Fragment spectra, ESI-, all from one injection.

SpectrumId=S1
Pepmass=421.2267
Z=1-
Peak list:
> 80.9652|100 HO3S-
> 421.2264|53 C20H37O7S- (precursor)
END
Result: C20H37O7S-; most likely C20H38O7S as [M-H]-. No structure assigned. Likely class: Fatty Acyls. A better scan would help confirm this. (p = 0.81). It comes off at 14.8 min. Collision energy 30.
Structure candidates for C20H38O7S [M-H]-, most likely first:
Docusate, CCCCC(CC)COC(=O)CC(C(=O)OCC(CC)CCCC)S(=O)(=O)O 0.27
1,4-dioctoxy-1,4-dioxobutane-2-sulfonic acid, CCCCCCCCOC(=O)CC(C(=O)OCCCCCCCC)S(=O)(=O)O 0.08
none of these 0.65

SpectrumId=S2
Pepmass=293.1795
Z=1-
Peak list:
> 96.9601|53 HO4S-
> 221.1548|3 C14H21O2- (H8O2S lost)
> 236.1055|4
> 293.1795|100 C14H29O4S- (precursor)
END
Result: C14H29O4S-; most likely C14H30O4S as [M-H]-. No structure assigned. Likely class: Organic sulfuric acids and derivatives. (p = 0.99). It comes off at 14.8 min. Collision energy 30.
Structure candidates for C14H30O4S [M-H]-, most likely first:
Myristyl sulfate, CCCCCCCCCCCCCCOS(=O)(=O)O 0.30
sodium-tetradecyl-sulfate, CCCCC(CC)CCC(CC(C)C)OS(=O)(=O)O 0.11
none of these 0.59

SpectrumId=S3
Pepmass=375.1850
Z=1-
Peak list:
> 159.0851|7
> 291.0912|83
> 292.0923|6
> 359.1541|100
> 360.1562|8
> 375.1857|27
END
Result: Tentative formulas, best first: C18H31O6S- (66% of fragment height). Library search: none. It comes off at 14.9 min. Collision energy 30.

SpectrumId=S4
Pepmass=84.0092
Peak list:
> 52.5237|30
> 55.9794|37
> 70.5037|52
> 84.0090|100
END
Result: Best ion formula, uncertain: C3H2NO2-. Possibly formed in the source. Some main peaks are unassigned, so the spectrum may be mixed. It comes off at 14.7 min. Collision energy 30.

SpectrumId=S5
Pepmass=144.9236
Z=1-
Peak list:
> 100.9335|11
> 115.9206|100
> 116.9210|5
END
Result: Reads as inorganic or metal-containing ion. A better scan would help confirm this. (p = 0.78). It comes off at 14.9 min. Collision energy 30.

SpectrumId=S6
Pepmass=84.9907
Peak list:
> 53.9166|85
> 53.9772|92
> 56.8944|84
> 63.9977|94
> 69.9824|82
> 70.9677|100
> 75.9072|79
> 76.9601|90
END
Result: Reads as inorganic or metal-containing ion. (p = 0.65). It comes off at 14.9 min. Collision energy 30.

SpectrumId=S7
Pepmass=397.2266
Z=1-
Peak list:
> 79.9572|2
> 89.9190|1
> 96.9600|27 HO4S-
> 122.9754|2 C2H3O4S-
> 344.7308|2
> 397.2264|100 C18H37O7S- (precursor)
END
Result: [M-H]- of C18H38O7S; a weak lead is 2-[2-(2-dodecoxyethoxy)ethoxy]ethyl hydrogen sulfate, CCCCCCCCCCCCOCCOCCOCCOS(=O)(=O)O or something close to it. Likely class: Organic sulfuric acids and derivatives. (p = 0.59). It comes off at 14.9 min. Collision energy 30.
Structure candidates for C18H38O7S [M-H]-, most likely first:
2-[2-(2-dodecoxyethoxy)ethoxy]ethyl hydrogen sulfate, CCCCCCCCCCCCOCCOCCOCCOS(=O)(=O)O 0.59
none of these 0.41

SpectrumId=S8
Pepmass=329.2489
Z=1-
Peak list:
> 57.9060|1
> 59.0137|3 C2H3O2-
> 68.0903|1
> 68.0932|1
> 68.0961|2
> 68.0990|1
> 193.8632|1
> 231.2108|1 C17H27- (C5H6O2 lost)
> 285.2580|9 C21H33- (CO2 lost)
> 313.6666|1
> 329.2487|100 C22H33O2- (precursor)
END
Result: A weak lead: FA 22:5, C22H34O2, [M-H]-. A better scan would help confirm this. (p = 0.57). It comes off at 14.7 min. Collision energy 30.

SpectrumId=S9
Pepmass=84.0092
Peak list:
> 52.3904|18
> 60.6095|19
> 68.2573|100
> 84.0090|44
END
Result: Best ion formula, uncertain: C3H2NO2-. Possibly formed in the source. Some main peaks are unassigned, so the spectrum may be mixed. It comes off at 14.9 min. Collision energy 30.

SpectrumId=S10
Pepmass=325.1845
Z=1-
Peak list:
> 87.0086|1 C3H3O3-
> 89.0248|1 C3H5O3-
> 183.0120|7 C8H7O3S-
> 184.0194|1 C8H8O3S-•
> 197.0275|1 C9H9O3S-
> 198.0357|1 C9H10O3S-•
> 279.2337|1
> 325.1844|100 C18H29O3S- (precursor)
END
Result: [M-H]- of C18H30O3S; a weak lead is 4-dodecan-6-ylbenzenesulfonic acid, CCCCCCC(CCCCC)c1ccc(S(=O)(=O)O)cc1 or something close to it. (p = 0.52). It comes off at 14.8 min. Collision energy 30.
Structure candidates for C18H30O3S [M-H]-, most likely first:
4-dodecan-3-ylbenzenesulfonic acid, CCCCCCCCCC(CC)c1ccc(S(=O)(=O)O)cc1 0.30
4-dodecan-2-ylbenzenesulfonic acid, CCCCCCCCCCC(C)c1ccc(S(=O)(=O)O)cc1 0.09
4-dodecan-6-ylbenzenesulfonic acid, CCCCCCC(CCCCC)c1ccc(S(=O)(=O)O)cc1 0.03
4-(4,6,8-trimethylnonan-3-yl)benzenesulfonic acid, CCC(c1ccc(S(=O)(=O)O)cc1)C(C)CC(C)CC(C)C 0.03
none of these 0.55

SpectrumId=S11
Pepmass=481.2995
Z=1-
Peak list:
> 96.9600|54 HO4S-
> 481.2992|100 C27H45O5S- (precursor)
END
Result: C27H45O5S-; most likely C27H46O5S as [M-H]-. No structure assigned. Likely class: Steroids and steroid derivatives. A better scan would help confirm this. (p = 0.89). It comes off at 14.8 min. Collision energy 30.
Structure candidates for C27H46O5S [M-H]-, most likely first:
larsucosterol, CC(CCCC(C)(C)O)C1CCC2C3CC=C4CC(OS(=O)(=O)O)CCC4(C)C3CCC12C 0.39
hydroxycholesterol 24-sulfate, CC(C)C(CCC(C)C1CCC2C3CC=C4CC(O)CCC4(C)C3CCC12C)OS(=O)(=O)O 0.07
hydroxycholesterol 3-sulfate, CC(C)C(O)CCC(C)C1CCC2C3CC=C4CC(OS(=O)(=O)O)CCC4(C)C3CCC12C 0.06
26-hydroxycholesterol 3-sulfate, CC(CO)CCCC(C)C1CCC2C3CC=C4CC(OS(=O)(=O)O)CCC4(C)C3CCC12C 0.03
CC(C)CCCC(C)C1CCC2C3CC4OC45CC(OS(=O)(=O)O)CCC5(C)C3CCC12C 0.03
none of these 0.42

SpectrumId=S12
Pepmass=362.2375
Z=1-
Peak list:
> 79.9574|5
> 80.9651|2 HO3S-
> 106.9810|4 C2H3O3S-
> 124.0074|2 C2H6NO3S-
> 217.8914|1
> 294.1826|1
> 296.2596|1 C18H34NO2- (H2O2S lost)
> 362.2375|100 C18H36NO4S- (precursor)
END
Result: Likely Tau-C16:0, CCCCCCCCCCCCCCCC(=O)NCCS(=O)(=O)O or a close isomer (C18H37NO4S, [M-H]-). Likely class: Fatty Acyls. (p = 0.80). It comes off at 14.8 min. Collision energy 30.
Structure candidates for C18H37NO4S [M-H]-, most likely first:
Tau-C16:0, CCCCCCCCCCCCCCCC(=O)NCCS(=O)(=O)O 0.80
none of these 0.20

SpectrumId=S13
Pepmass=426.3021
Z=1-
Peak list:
> 58.0297|2
> 70.0199|4
> 72.0093|2
> 84.0093|2
> 91.0553|6 C7H7-
> 147.0453|17 C9H7O2-
> 164.0718|67 C9H10NO2-
> 165.0752|2
> 278.2479|3
> 382.3162|3
> 426.3018|100 C27H40NO3- (precursor)
END
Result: A weak lead: FA 18:2 amide of phenylalanine, C27H41NO3, [M-H]-. (p = 0.59). It comes off at 14.6 min. Collision energy 30.

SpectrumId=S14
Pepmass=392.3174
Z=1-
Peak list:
> 130.0872|98 C6H12NO2-
> 348.3280|4
> 392.3174|100 C24H42NO3- (precursor)
END
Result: Probably FA 18:2 amide of leucine, C24H43NO3, as [M-H]-. (p = 0.78). It comes off at 14.7 min. Collision energy 30.

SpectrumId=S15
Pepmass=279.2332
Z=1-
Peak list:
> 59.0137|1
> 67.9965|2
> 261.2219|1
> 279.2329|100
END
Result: The ion is C18H31O2-. It comes off at 14.8 min. Collision energy 30.

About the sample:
Acquired on: Thermo Scientific Q Exactive Plus
MassIVE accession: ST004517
